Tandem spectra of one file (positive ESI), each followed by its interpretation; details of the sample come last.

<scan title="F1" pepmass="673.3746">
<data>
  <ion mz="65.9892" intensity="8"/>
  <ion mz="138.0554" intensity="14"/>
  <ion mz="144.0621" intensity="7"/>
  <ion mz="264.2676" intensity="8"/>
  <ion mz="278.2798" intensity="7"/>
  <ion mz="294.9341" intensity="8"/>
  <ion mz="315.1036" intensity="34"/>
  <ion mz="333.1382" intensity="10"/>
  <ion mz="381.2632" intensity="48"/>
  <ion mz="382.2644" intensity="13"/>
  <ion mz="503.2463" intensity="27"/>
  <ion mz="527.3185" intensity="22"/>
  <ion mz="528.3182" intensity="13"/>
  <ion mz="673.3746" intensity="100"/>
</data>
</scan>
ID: Tentatively Rha-Rha-C10-C10, CCCCCCCC(CC(=O)O)OC(=O)CC(CCCCCCC)OC1OC(C)C(O)C(O)C1OC1OC(C)C(O)C(O)C1O or a related isomer (C32H58O13, [M+Na]+). Class: Fatty Acyls. A better scan would help confirm this. tR 33.7 min.
Chance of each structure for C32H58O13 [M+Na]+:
Rha-Rha-C10-C10, CCCCCCCC(CC(=O)O)OC(=O)CC(CCCCCCC)OC1OC(C)C(O)C(O)C1OC1OC(C)C(O)C(O)C1O 58%
CCCCCCCC(CC(=O)O)OC(=O)CC(CCCCCCC)OC1OC(C)C(O)C(OC2OC(C)C(O)C(O)C2O)C1O 4%
CCCCCCCC(CC(=O)O)OC(=O)CC(CCCCCCC)OC1(OC2OC(C)C(O)C(O)C2O)COC(C)C(O)C1O 4%
CCCCCC(C)C(CC(=O)O)OC(=O)CC(OC1OC(C)C(O)C(O)C1OC1OC(C)C(O)C(O)C1O)C(C)CCCCC 3%
none of these 31%

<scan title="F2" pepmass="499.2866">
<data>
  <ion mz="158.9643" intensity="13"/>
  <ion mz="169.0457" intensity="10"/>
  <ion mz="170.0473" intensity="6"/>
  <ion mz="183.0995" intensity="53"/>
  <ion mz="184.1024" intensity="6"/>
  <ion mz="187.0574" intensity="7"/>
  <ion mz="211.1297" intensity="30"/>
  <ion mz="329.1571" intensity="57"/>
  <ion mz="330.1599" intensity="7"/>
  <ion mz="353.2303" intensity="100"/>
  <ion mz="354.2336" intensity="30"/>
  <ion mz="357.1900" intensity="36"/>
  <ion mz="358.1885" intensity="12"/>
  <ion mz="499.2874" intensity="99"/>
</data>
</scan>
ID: Tentatively CCCCCCCC(CC(=O)O)OC(=O)CC(CCCCC)OC1OC(C)C(O)C(O)C1O or a related isomer (C24H44O9, [M+Na]+). Class: Fatty Acyls. tR 33.3 min.
Chance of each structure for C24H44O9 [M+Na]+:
CCCCCCCC(CC(=O)O)OC(=O)CC(CCCCC)OC1OC(C)C(O)C(O)C1O 14%
CCCCCCCC(CC(=O)OC(CCCCC)CC(=O)O)OC1OC(C)C(O)C(O)C1O (in silico) 5%
none of these 81%

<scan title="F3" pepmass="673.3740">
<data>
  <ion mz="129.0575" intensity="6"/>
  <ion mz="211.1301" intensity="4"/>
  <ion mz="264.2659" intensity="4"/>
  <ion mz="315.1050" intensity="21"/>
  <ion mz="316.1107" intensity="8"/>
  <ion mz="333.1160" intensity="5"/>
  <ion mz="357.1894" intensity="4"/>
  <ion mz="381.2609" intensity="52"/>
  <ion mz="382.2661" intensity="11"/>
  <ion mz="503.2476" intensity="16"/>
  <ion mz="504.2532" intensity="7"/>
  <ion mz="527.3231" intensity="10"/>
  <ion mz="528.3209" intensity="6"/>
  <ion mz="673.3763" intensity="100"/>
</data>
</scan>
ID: Tentatively Rha-Rha-C10-C10, CCCCCCCC(CC(=O)O)OC(=O)CC(CCCCCCC)OC1OC(C)C(O)C(O)C1OC1OC(C)C(O)C(O)C1O or a related isomer (C32H58O13, [M+Na]+). Class: Fatty Acyls. tR 33.7 min.
Chance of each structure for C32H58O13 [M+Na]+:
Rha-Rha-C10-C10, CCCCCCCC(CC(=O)O)OC(=O)CC(CCCCCCC)OC1OC(C)C(O)C(O)C1OC1OC(C)C(O)C(O)C1O 64%
CCCCCCCC(CC(=O)O)OC(=O)CC(CCCCCCC)OC1OC(C)C(O)C(OC2OC(C)C(O)C(O)C2O)C1O 6%
CCCCCCCC(CC(=O)O)OC(=O)CC(CCCCCCC)OC1(OC2OC(C)C(O)C(O)C2O)COC(C)C(O)C1O 5%
CCCCCC(C)C(CC(=O)O)OC(=O)CC(OC1OC(C)C(O)C(O)C1OC1OC(C)C(O)C(O)C1O)C(C)CCCCC 4%
none of these 21%

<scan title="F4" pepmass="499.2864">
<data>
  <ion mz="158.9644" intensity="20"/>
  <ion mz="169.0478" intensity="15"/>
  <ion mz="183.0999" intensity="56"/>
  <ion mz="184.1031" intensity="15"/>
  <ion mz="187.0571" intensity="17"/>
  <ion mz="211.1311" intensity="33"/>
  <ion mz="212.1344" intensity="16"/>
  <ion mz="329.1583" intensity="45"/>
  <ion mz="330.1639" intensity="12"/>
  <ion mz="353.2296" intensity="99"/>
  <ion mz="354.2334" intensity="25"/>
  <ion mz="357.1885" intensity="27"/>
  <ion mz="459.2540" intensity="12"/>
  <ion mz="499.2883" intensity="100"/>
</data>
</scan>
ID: Tentatively CCCCCCCC(CC(=O)O)OC(=O)CC(CCCCC)OC1OC(C)C(O)C(O)C1O or a related isomer (C24H44O9, [M+Na]+). Class: Fatty Acyls. tR 33.2 min.
Chance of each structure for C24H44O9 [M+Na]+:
CCCCCCCC(CC(=O)O)OC(=O)CC(CCCCC)OC1OC(C)C(O)C(O)C1O 14%
CCCCCCCC(CC(=O)OC(CCCCC)CC(=O)O)OC1OC(C)C(O)C(O)C1O (in silico) 5%
none of these 81%

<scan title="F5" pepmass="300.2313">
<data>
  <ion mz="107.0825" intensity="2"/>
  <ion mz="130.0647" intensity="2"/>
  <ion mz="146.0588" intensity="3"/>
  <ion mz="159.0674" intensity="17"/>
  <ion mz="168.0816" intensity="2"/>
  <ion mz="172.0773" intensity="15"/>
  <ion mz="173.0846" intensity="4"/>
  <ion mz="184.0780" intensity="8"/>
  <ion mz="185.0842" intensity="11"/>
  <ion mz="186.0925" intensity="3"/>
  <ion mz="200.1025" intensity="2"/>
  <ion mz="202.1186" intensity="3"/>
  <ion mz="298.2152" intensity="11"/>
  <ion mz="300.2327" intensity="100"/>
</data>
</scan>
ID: Assigned ions: 186.0925 C12H12NO+, 172.0773 C11H10NO+, 146.0588 C9H8NO+, 130.0647 C9H8N+. Tentatively 2-Undecyl-4(1H)-quinolinone, CCCCCCCCCCCc1cc(=O)c2ccccc2[nH]1 or a related isomer (C20H29NO, [M+H]+). Class: Quinolines and derivatives. tR 33.7 min.
Chance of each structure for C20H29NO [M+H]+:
2-Undecyl-4(1H)-quinolinone, CCCCCCCCCCCc1cc(=O)c2ccccc2[nH]1 66%
none of these 34%

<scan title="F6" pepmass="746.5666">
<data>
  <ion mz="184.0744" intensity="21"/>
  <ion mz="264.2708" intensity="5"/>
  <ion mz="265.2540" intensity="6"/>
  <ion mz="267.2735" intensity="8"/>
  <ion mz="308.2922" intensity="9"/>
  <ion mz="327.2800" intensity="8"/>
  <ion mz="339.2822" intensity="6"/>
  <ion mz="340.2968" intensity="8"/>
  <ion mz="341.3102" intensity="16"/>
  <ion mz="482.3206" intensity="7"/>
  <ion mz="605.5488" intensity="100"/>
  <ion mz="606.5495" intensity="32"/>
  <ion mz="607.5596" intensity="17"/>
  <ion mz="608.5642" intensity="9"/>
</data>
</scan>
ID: Composition C41H81NO8P+; not identified further. Class: Glycerophospholipids. A better scan would help confirm this. tR 33.3 min.

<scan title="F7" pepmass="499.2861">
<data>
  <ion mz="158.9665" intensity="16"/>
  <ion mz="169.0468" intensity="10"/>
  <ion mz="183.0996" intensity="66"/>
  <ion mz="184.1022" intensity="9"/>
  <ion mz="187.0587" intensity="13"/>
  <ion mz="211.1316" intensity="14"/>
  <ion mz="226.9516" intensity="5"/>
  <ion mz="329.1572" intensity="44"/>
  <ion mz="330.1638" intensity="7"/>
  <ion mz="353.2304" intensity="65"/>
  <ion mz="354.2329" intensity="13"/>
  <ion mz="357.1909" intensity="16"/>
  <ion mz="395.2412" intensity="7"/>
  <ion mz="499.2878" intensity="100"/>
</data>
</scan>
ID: Assigned ions: 183.0996 C8H16NaO3+, 169.0468 C6H10NaO4+. Tentatively CCCCCCCC(CC(=O)O)OC(=O)CC(CCCCC)OC1OC(C)C(O)C(O)C1O or a related isomer (C24H44O9, [M+Na]+). Class: Fatty Acyls. tR 33.4 min.
Chance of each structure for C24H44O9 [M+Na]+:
CCCCCCCC(CC(=O)O)OC(=O)CC(CCCCC)OC1OC(C)C(O)C(O)C1O 14%
CCCCCCCC(CC(=O)OC(CCCCC)CC(=O)O)OC1OC(C)C(O)C(O)C1O (in silico) 5%
none of these 81%

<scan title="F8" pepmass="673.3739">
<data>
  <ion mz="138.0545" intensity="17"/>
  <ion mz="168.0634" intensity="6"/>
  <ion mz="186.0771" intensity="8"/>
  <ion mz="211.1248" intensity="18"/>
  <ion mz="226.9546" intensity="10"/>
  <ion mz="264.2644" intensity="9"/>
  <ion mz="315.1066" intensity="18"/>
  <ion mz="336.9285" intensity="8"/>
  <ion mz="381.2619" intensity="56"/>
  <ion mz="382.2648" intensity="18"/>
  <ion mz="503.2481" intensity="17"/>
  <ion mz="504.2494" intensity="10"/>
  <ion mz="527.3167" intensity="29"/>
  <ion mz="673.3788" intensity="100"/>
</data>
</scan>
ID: Tentatively Rha-Rha-C10-C10, CCCCCCCC(CC(=O)O)OC(=O)CC(CCCCCCC)OC1OC(C)C(O)C(O)C1OC1OC(C)C(O)C(O)C1O or a related isomer (C32H58O13, [M+Na]+). Class: Fatty Acyls. A better scan would help confirm this. tR 33.7 min.
Chance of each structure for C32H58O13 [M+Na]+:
Rha-Rha-C10-C10, CCCCCCCC(CC(=O)O)OC(=O)CC(CCCCCCC)OC1OC(C)C(O)C(O)C1OC1OC(C)C(O)C(O)C1O 61%
CCCCCCCC(CC(=O)O)OC(=O)CC(CCCCCCC)OC1OC(C)C(O)C(OC2OC(C)C(O)C(O)C2O)C1O 5%
CCCCCCCC(CC(=O)O)OC(=O)CC(CCCCCCC)OC1(OC2OC(C)C(O)C(O)C2O)COC(C)C(O)C1O 5%
CCCCCC(C)C(CC(=O)O)OC(=O)CC(OC1OC(C)C(O)C(O)C1OC1OC(C)C(O)C(O)C1O)C(C)CCCCC 4%
none of these 25%

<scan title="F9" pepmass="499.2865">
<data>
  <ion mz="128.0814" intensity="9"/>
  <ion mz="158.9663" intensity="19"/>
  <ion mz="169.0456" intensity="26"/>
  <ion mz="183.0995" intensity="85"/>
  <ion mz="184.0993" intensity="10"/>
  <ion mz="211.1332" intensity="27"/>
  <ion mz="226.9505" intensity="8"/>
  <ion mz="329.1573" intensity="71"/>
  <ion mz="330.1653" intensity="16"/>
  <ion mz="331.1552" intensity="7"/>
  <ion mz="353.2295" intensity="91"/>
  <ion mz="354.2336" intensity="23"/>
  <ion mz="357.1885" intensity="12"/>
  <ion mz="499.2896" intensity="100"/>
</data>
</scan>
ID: Main product ions: 211.1332 C12H19O3+, 183.0995 C8H16NaO3+, 169.0456 C6H10NaO4+. Tentatively CCCCCCCC(CC(=O)O)OC(=O)CC(CCCCC)OC1OC(C)C(O)C(O)C1O or a related isomer (C24H44O9, [M+Na]+). Class: Fatty Acyls. tR 33.4 min.
Chance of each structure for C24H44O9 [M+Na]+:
CCCCCCCC(CC(=O)O)OC(=O)CC(CCCCC)OC1OC(C)C(O)C(O)C1O 14%
CCCCCCCC(CC(=O)OC(CCCCC)CC(=O)O)OC1OC(C)C(O)C(O)C1O (in silico) 5%
none of these 81%

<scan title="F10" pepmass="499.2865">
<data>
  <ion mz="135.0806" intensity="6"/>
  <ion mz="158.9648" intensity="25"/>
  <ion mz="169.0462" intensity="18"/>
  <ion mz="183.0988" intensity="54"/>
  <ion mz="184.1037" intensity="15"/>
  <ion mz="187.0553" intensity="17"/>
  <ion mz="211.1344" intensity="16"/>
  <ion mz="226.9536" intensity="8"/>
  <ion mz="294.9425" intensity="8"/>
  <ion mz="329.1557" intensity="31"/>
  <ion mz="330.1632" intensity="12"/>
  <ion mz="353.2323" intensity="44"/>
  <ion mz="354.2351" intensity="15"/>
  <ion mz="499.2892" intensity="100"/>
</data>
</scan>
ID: Peaks explained: 329.1557 C14H26NaO7+, 183.0988 C8H16NaO3+, 169.0462 C6H10NaO4+. Tentatively CCCCCCCC(CC(=O)O)OC(=O)CC(CCCCC)OC1OC(C)C(O)C(O)C1O or a related isomer (C24H44O9, [M+Na]+). Class: Fatty Acyls. tR 33.4 min.
Chance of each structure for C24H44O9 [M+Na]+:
CCCCCCCC(CC(=O)O)OC(=O)CC(CCCCC)OC1OC(C)C(O)C(O)C1O 14%
CCCCCCCC(CC(=O)OC(CCCCC)CC(=O)O)OC1OC(C)C(O)C(O)C1O (in silico) 5%
none of these 81%

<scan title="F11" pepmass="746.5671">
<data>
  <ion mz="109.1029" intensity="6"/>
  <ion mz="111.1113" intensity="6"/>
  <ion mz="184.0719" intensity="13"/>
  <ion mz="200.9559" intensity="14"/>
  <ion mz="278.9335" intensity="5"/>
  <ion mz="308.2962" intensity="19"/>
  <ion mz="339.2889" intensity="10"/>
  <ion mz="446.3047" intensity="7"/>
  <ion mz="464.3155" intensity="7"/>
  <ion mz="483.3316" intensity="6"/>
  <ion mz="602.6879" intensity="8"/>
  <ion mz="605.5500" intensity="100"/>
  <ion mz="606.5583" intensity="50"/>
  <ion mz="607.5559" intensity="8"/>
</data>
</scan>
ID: Fragment formulas: 606.5583 C35H77NO4P+, 605.5500 C39H73O4+, 308.2962 C20H38NO+, 184.0719 C5H15NO4P+. Ion formula probably C41H81NO8P+. Class: Glycerophospholipids. tR 33.2 min.

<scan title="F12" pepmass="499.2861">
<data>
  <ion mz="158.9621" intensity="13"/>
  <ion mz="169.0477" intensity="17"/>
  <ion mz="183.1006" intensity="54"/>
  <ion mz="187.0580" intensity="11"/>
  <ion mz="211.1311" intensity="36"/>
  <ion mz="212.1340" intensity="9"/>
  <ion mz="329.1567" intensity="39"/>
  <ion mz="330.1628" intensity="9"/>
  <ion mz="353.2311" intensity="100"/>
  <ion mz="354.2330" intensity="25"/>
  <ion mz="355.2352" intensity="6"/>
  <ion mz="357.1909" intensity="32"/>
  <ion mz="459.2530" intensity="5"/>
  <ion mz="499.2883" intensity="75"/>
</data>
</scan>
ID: Fragment formulas: 459.2530 C21H40NaO9+, 187.0580 C6H12NaO5+, 169.0477 C6H10NaO4+. Tentatively CCCCCCCC(CC(=O)O)OC(=O)CC(CCCCC)OC1OC(C)C(O)C(O)C1O or a related isomer (C24H44O9, [M+Na]+). Class: Fatty Acyls. tR 33.2 min.
Chance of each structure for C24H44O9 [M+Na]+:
CCCCCCCC(CC(=O)O)OC(=O)CC(CCCCC)OC1OC(C)C(O)C(O)C1O 14%
CCCCCCCC(CC(=O)OC(CCCCC)CC(=O)O)OC1OC(C)C(O)C(O)C1O (in silico) 5%
none of these 81%

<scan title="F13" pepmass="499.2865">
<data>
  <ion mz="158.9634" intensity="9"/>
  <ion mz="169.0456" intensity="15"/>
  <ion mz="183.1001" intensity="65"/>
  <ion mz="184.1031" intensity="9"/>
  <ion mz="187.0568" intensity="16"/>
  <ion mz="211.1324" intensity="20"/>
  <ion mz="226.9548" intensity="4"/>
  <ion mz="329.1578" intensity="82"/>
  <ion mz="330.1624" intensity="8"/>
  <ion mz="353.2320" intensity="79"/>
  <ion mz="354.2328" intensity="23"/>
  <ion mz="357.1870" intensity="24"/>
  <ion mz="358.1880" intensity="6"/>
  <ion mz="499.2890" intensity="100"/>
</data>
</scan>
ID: Main product ions: 357.1870 C16H30NaO7+, 187.0568 C6H12NaO5+, 169.0456 C6H10NaO4+. Tentatively CCCCCCCC(CC(=O)O)OC(=O)CC(CCCCC)OC1OC(C)C(O)C(O)C1O or a related isomer (C24H44O9, [M+Na]+). Class: Fatty Acyls. tR 33.3 min.
Chance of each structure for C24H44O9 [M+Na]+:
CCCCCCCC(CC(=O)O)OC(=O)CC(CCCCC)OC1OC(C)C(O)C(O)C1O 14%
CCCCCCCC(CC(=O)OC(CCCCC)CC(=O)O)OC1OC(C)C(O)C(O)C1O (in silico) 5%
none of these 81%

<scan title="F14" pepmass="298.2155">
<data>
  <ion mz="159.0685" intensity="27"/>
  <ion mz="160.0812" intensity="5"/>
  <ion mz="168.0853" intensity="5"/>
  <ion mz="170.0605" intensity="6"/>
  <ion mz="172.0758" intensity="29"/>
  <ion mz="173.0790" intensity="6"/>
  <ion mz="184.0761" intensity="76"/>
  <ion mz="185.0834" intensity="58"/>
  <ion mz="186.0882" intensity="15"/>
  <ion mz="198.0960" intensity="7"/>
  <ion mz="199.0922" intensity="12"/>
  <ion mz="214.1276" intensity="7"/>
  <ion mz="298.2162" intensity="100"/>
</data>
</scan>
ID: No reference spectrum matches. Tentative formulas, best first: C20H28NO+, score 0.34. tR 33.6 min.

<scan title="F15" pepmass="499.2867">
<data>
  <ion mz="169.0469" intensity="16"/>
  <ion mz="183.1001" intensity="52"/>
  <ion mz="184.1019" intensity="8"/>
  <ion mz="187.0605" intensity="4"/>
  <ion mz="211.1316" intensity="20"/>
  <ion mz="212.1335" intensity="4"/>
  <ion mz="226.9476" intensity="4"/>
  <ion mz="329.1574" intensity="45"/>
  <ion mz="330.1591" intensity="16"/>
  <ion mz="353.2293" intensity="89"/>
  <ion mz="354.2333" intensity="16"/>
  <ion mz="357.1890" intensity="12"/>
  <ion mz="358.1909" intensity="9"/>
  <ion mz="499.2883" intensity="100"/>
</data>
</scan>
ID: Fragment formulas: 187.0605 C8H11O5+, 169.0469 C6H10NaO4+. Tentatively CCCCCCCC(CC(=O)O)OC(=O)CC(CCCCC)OC1OC(C)C(O)C(O)C1O or a related isomer (C24H44O9, [M+Na]+). Class: Fatty Acyls. tR 33.3 min.
Chance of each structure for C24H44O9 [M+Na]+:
CCCCCCCC(CC(=O)O)OC(=O)CC(CCCCC)OC1OC(C)C(O)C(O)C1O 14%
CCCCCCCC(CC(=O)OC(CCCCC)CC(=O)O)OC1OC(C)C(O)C(O)C1O (in silico) 5%
none of these 81%

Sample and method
Sample origin: Pseudomonas aeruginosa
MS platform: maXis
Study design: Pseudomonas aeruginosa PAO1 and a phzF2 transposon mutant were profiled by LC-MS/MS to see how the insertion changes specialized metabolite production. Mutant cultures were also supplemented with individual compounds (e.g. phenazines, quorum sensing signals) to test rescue, and the design relates to interkingdom interactions.
Preparation in this study: Bacterial cultures extracted and analysed by LC-MS/MS on a Bruker maXis qTOF.
Strain: PAO1 phzF2 transposon mutant
Genotype: phzF2 transposon insertion mutant
Dataset: Paeruginosa PAO1 - PhzF2 metabolomics
